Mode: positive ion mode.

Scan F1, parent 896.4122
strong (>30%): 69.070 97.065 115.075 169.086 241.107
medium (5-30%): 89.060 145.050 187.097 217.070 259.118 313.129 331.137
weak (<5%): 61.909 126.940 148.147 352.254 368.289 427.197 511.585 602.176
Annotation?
Small ions: 145.050 C6H9O4+, 115.075 C6H11O2+, 97.065 C6H9O+, 89.060 C4H9O2+, 69.070 C5H9+. tR 6.8 min.

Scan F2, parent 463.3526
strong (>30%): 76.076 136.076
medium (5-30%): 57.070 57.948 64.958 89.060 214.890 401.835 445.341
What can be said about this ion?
Likely the lipid FA 18:1 amide of tyrosine (C27H43NO4, [M+NH4]+). (p = 0.72). tR 6.8 min.
Fragment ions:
  445.341 C27H45N2O3+
  136.076 C8H10NO+
  76.076 C3H10NO+
  57.070 C4H9+

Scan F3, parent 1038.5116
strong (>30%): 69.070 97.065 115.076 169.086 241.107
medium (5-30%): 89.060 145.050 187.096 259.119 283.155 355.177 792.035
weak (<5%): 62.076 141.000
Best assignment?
Best ion formula, uncertain: C48H80NO23+. (p = 0.51). tR 6.9 min.
Fragment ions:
  355.177 C18H27O7+
  283.155 C15H23O5+
  259.119 C12H19O6+
  241.107 C12H17O5+
  187.096 C9H15O4+
  169.086 C9H13O3+
  145.050 C6H9O4+
  115.076 C6H11O2+
  97.065 C6H9O+
  89.060 C4H9O2+
  69.070 C5H9+

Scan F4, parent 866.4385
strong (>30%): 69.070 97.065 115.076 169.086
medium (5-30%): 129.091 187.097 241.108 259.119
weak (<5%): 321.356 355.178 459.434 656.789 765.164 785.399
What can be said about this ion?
Small ions: 129.091 C7H13O2+, 115.076 C6H11O2+, 97.065 C6H9O+, 69.070 C5H9+. tR 6.9 min.

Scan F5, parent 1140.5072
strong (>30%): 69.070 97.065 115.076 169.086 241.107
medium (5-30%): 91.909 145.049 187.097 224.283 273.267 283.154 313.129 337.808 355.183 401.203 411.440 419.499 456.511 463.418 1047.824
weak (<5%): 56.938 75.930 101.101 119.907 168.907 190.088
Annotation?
Small ions: 115.076 C6H11O2+, 97.065 C6H9O+, 69.070 C5H9+. tR 6.9 min.

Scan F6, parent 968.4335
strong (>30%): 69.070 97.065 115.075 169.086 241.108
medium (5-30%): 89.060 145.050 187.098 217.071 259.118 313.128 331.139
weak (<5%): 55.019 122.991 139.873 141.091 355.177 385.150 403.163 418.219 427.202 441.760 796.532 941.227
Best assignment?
Small ions: 115.075 C6H11O2+, 97.065 C6H9O+, 89.060 C4H9O2+, 69.070 C5H9+. tR 7.0 min.

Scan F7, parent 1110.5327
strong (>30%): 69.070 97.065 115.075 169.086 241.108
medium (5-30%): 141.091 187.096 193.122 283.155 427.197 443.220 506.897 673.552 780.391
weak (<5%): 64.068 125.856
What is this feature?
Small ions: 115.075 C6H11O2+, 97.065 C6H9O+, 69.070 C5H9+. tR 7.0 min.

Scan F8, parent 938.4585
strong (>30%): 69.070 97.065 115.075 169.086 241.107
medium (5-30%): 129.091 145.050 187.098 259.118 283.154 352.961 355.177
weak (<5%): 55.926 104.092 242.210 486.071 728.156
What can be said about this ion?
Small ions: 129.091 C7H13O2+, 115.075 C6H11O2+, 97.065 C6H9O+, 69.070 C5H9+. tR 7.0 min.

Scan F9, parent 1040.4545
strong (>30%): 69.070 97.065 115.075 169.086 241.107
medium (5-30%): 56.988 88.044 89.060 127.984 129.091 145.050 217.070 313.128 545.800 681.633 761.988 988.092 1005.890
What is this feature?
Small ions: 129.091 C7H13O2+, 115.075 C6H11O2+, 97.065 C6H9O+, 89.060 C4H9O2+, 69.070 C5H9+. tR 7.1 min.

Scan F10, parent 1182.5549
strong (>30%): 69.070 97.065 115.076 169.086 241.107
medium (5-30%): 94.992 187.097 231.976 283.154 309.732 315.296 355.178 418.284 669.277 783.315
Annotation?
Small ions: 115.076 C6H11O2+, 97.065 C6H9O+, 69.070 C5H9+. tR 7.2 min.

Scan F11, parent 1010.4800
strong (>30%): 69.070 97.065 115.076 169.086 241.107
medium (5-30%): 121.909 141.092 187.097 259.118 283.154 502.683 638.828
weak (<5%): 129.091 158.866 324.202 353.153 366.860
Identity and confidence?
Small ions: 141.092 C8H13O2+, 115.076 C6H11O2+, 97.065 C6H9O+, 69.070 C5H9+. tR 7.2 min.

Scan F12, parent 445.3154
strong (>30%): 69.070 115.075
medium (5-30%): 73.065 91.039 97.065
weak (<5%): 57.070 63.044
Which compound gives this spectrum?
Best ion formula, uncertain: C24H45O7+. (p = 0.53). tR 8.1 min.
Fragment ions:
  115.075 C6H11O2+
  97.065 C6H9O+
  91.039 C3H7O3+
  73.065 C4H9O+
  69.070 C5H9+

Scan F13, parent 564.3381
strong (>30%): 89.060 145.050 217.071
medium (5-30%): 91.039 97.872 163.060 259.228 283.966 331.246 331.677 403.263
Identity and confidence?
Likely formula C27H46O11 ([M+NH4]+, ion C27H50NO11+). (p = 0.90). tR 8.2 min.
Structure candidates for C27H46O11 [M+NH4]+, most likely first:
  CCCCCCCCCCCCOC(=O)C(C)OC(=O)C(C)OC(=O)C(C)OC(=O)C(C)OC(=O)C(C)O (in silico) 0.15
  not listed 0.85
Fragment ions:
  217.071 C9H13O6+
  163.060 C6H11O5+
  145.050 C6H9O4+
  91.039 C3H7O3+
  89.060 C4H9O2+

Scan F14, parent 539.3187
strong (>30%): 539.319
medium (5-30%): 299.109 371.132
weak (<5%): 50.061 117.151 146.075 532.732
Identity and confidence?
Candidate ion formulas, none certain: C27H48NaO9+ (score 0.17, explains 61%). tR 8.2 min.

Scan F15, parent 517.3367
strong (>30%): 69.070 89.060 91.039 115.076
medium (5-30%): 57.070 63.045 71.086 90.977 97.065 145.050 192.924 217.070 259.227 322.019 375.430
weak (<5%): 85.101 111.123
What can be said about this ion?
Candidate ion formulas, none certain: C27H49O9+ (score 0.80, explains 82%). If right, neutral C27H48O9, [M+H]+. If C27H49O9+: peaks explained: 259.227 C15H31O3+, 217.070 C9H13O6+, 145.050 C6H9O4+, 115.076 C6H11O2+, 97.065 C6H9O+, 91.039 C3H7O3+, 89.060 C4H9O2+, 85.101 C6H13+, 71.086 C5H11+, 69.070 C5H9+, 63.045 C2H7O2+, 57.070 C4H9+. tR 8.2 min.

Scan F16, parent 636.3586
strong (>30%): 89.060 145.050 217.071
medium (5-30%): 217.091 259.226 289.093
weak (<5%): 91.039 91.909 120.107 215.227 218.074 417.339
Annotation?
Likely formula C30H50O13 ([M+NH4]+, ion C30H54NO13+). Class: Carboxylic acids and derivatives. (p = 0.73). tR 8.3 min.
Structure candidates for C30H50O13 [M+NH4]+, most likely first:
  CCCCCCCCCCCCOC(=O)C(C)OC(=O)C(C)OC(=O)C(C)OC(=O)C(C)OC(=O)C(C)OC(=O)C(C)O (in silico) 0.13
  not listed 0.87
Fragment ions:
  289.093 C12H17O8+
  259.226 C15H31O3+
  217.071 C9H13O6+
  145.050 C6H9O4+
  89.060 C4H9O2+

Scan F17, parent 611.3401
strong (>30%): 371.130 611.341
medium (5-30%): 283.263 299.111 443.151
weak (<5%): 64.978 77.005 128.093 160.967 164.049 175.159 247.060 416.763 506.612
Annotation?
No annotation. tR 8.3 min.

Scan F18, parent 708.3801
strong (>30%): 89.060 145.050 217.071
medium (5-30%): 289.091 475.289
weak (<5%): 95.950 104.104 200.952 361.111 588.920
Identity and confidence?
Small ions: 145.050 C6H9O4+, 89.060 C4H9O2+. tR 8.4 min.

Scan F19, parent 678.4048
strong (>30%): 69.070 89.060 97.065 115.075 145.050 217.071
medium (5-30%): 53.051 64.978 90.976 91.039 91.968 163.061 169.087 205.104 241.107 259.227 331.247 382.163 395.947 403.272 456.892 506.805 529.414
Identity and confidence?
Small ions: 97.065 C6H9O+, 91.039 C3H7O3+, 89.060 C4H9O2+, 69.070 C5H9+. tR 8.4 min.

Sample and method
Species: Rattus norvegicus
MS platform: Q Exactive
Preparation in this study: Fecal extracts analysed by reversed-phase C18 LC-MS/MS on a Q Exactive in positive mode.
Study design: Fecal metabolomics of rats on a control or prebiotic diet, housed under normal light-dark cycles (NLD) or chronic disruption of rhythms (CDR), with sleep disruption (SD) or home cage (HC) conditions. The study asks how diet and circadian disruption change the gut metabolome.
Sample metadata: material: feces; setting: chronic disruption of rhythms; treatment: control diet
Title: ONR Primary - Rat - fecal
Tags: ONR, Stool, metabolomics, sleep, GNPS
